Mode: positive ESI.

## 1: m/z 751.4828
(131.074,1%),
(137.063,1%),
(679.461,7%) C33H68NaO12+ (C3H4O2 lost),
(680.464,3%),
(681.462,1%),
(751.482,100%) precursor
Interpretation: Ion formula probably C36H72NaO14+. This ion alone may not settle the call. Retention time: 6.3 min.

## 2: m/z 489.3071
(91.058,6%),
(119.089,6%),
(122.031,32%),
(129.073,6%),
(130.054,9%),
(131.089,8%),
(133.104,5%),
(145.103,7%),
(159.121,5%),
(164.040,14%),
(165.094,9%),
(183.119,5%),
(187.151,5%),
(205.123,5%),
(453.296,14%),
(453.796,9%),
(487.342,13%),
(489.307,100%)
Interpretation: Unknown. Retention time: 6.8 min.

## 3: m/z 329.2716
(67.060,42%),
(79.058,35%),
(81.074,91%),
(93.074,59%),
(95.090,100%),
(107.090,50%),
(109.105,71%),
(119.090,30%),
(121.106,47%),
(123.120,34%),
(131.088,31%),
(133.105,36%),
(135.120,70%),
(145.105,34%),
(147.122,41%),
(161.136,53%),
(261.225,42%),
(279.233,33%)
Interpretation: The ion is C19H37O4+. Much of the strong signal is not assigned to this ion. Retention time: 6.6 min.

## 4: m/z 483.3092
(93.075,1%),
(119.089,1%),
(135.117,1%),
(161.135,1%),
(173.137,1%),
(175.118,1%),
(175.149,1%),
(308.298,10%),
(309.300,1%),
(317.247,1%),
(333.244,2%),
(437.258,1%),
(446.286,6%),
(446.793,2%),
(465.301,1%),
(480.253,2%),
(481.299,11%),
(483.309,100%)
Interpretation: The ion is C28H44NaO5+. This ion alone may not settle the call. Retention time: 6.6 min.

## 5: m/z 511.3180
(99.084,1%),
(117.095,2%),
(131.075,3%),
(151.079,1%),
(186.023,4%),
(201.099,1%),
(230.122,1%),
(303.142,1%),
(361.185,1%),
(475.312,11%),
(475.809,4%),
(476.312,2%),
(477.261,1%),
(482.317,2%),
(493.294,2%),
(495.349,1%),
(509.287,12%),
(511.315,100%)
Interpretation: The ion is C26H49NaO6P+. This ion alone may not settle the call. Retention time: 6.8 min.

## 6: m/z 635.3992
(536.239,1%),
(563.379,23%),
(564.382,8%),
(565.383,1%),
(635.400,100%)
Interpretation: C30H60NaO12+; most likely C30H60O12 as [M+Na]+. No structure assigned. This ion alone may not settle the call. Retention time: 5.8 min.

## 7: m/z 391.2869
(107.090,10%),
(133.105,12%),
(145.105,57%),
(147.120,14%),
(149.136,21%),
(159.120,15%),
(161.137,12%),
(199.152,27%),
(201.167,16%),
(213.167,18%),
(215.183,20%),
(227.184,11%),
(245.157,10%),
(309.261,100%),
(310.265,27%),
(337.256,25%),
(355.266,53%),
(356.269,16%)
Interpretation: The ion is C24H39O4+. A better scan would help confirm this. Much of the strong signal is not assigned to this ion. Retention time: 5.8 min.

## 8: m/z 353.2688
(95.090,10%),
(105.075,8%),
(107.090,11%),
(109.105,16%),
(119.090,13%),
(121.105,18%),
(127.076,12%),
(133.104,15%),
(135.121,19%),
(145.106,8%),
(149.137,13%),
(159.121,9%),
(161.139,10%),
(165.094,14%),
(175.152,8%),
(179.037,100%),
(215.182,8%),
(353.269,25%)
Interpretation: Ion formula probably C21H37O4+. Much of the strong signal is not assigned to this ion. Retention time: 6.4 min.

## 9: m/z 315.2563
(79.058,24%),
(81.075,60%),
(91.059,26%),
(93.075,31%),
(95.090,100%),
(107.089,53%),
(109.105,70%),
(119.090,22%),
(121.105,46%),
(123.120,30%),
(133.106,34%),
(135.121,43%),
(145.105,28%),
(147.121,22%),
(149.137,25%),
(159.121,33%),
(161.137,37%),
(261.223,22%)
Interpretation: C18H35O4+; most likely C18H34O4 as [M+H]+. No structure assigned. Much of the strong signal is not assigned to this ion. Retention time: 5.8 min.

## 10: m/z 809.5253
(131.074,1%),
(351.251,1%) C19H36NaO4+,
(483.310,1%),
(737.507,4%),
(738.507,1%),
(809.525,100%) precursor
Interpretation: Ion formula probably C39H78NaO15+. This ion alone may not settle the call. Retention time: 6.6 min.

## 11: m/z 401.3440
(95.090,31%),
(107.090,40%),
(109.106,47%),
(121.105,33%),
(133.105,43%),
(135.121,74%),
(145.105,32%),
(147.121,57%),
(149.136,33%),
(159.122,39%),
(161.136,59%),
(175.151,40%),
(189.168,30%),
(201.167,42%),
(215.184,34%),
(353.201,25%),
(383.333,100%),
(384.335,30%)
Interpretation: The ion is C27H45O2+. Much of the strong signal is not assigned to this ion. Retention time: 5.9 min.

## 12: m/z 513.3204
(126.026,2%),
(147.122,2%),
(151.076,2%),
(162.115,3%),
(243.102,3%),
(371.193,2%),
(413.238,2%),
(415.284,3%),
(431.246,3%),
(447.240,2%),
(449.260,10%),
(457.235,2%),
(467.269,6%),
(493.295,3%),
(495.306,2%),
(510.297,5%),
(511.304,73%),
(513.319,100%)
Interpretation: Formula candidates: C26H45N2O8+ 0.66. The first would be C26H44N2O8 as [M+H]+. Assuming C26H45N2O8+: assigned ions: 467.269 C25H39O8+, 449.260 C25H37O7+, 431.246 C25H35O6+, 162.115 C7H16NO3+. Retention time: 6.3 min.

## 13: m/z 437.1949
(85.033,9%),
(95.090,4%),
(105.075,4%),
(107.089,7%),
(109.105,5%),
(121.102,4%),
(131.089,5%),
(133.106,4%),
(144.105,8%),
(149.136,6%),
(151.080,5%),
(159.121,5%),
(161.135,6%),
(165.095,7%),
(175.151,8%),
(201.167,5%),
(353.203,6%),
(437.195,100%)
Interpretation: The ion is C24H30NaO6+. This ion alone may not settle the call. Retention time: 6.0 min.

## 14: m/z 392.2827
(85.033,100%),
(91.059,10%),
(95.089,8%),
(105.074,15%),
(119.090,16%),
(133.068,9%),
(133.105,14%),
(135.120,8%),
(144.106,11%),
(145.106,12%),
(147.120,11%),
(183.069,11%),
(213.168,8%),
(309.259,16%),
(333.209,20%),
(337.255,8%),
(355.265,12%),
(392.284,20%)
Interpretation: Ion formula probably C23H38NO4+. Much of the strong signal is not assigned to this ion. Retention time: 6.1 min.

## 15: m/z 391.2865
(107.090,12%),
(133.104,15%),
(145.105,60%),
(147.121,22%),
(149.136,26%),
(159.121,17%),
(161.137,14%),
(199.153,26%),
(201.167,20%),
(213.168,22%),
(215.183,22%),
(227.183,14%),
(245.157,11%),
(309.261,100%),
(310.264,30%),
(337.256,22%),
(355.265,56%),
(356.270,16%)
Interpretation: The ion is C24H39O4+. A better scan would help confirm this. Retention time: 5.8 min.

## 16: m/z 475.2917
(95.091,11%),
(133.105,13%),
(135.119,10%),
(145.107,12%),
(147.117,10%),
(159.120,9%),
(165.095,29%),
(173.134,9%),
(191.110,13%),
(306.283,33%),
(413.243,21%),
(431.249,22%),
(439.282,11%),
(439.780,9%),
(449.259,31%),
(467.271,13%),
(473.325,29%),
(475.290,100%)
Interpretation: No annotation. Retention time: 6.4 min.

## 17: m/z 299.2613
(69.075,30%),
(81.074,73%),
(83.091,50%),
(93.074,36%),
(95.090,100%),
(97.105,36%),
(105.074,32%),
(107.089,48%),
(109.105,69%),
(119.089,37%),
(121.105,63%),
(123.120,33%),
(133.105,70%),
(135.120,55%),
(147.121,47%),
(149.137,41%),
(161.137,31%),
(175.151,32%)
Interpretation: The ion is C18H35O3+. A better scan would help confirm this. Much of the strong signal is not assigned to this ion. Retention time: 6.8 min.

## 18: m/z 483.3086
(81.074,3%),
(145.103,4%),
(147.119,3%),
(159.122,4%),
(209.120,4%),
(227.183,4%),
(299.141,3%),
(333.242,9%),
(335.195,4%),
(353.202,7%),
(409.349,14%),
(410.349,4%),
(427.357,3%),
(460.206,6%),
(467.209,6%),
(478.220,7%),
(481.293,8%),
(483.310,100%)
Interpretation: No annotation. Retention time: 6.0 min.

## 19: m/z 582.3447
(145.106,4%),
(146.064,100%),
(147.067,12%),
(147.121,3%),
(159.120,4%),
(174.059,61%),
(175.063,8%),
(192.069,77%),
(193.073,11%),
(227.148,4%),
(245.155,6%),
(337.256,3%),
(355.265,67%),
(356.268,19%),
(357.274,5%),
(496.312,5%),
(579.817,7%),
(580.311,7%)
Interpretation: The ion is C34H48NO7+. A better scan would help confirm this. Much of the strong signal is not assigned to this ion. Retention time: 6.3 min.

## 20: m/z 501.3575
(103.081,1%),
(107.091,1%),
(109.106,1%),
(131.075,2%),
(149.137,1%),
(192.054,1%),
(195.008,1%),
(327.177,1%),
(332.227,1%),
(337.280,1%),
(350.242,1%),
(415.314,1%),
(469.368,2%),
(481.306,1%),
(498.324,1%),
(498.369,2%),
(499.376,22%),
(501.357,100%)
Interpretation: Ion formula probably C29H50NaO5+. This ion alone may not settle the call. Retention time: 6.8 min.

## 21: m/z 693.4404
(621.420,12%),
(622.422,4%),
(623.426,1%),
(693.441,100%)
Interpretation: C33H66NaO13+; most likely C33H66O13 as [M+Na]+. No structure assigned. This ion alone may not settle the call. Retention time: 6.0 min.

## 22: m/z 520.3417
(86.100,5%),
(104.111,23%),
(125.004,7%),
(184.077,100%) C12H10NO+,
(185.080,7%),
(258.115,5%) C15H16NO3+,
(431.248,7%),
(449.260,11%),
(450.259,3%),
(467.269,6%),
(483.308,2%),
(502.329,4%),
(503.332,3%),
(517.354,12%),
(518.354,4%),
(520.341,21%) precursor
Interpretation: C26H51NO7P+; most likely C26H50NO7P as [M+H]+. No structure assigned. Likely class: Glycerophospholipids. Retention time: 6.5 min.

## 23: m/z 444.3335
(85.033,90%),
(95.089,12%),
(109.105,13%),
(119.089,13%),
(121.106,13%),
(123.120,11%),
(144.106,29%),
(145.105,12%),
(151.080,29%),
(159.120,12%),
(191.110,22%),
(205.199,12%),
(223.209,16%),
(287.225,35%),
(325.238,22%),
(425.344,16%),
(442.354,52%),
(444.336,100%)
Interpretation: Ion formula probably C24H46NO6+. Much of the strong signal is not assigned to this ion. Retention time: 6.0 min.

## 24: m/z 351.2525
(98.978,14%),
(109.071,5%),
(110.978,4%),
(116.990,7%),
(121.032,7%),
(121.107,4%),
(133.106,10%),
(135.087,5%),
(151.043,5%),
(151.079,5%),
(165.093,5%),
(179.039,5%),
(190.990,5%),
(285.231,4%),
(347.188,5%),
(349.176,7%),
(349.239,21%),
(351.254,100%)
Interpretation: The ion is C19H36NaO4+. This ion alone may not settle the call. Retention time: 6.5 min.

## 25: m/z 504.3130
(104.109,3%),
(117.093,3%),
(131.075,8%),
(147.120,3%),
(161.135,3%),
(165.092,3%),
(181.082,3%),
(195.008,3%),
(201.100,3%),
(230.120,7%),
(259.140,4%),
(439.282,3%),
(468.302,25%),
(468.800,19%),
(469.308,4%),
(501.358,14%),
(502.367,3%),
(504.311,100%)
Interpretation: Ion formula probably C25H47NO7P+. May be an in-source fragment. Retention time: 6.6 min.

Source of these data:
Organism: Mus musculus
Acquired on: impact
Treatment: Trypanosoma cruzi infection (CL+Luc)
Health: Chagas disease (infected)
Infection phase: post
Material: feces
Method: LC-MS C18 positive ESI, maXis Impact
Time: day 7 post-infection
Latitude and longitude as deposited: 32.84 N, 117.26 W
Extract: 50% methanol
Tags: Chagas, fecal, Trypanosoma cruzi
MassIVE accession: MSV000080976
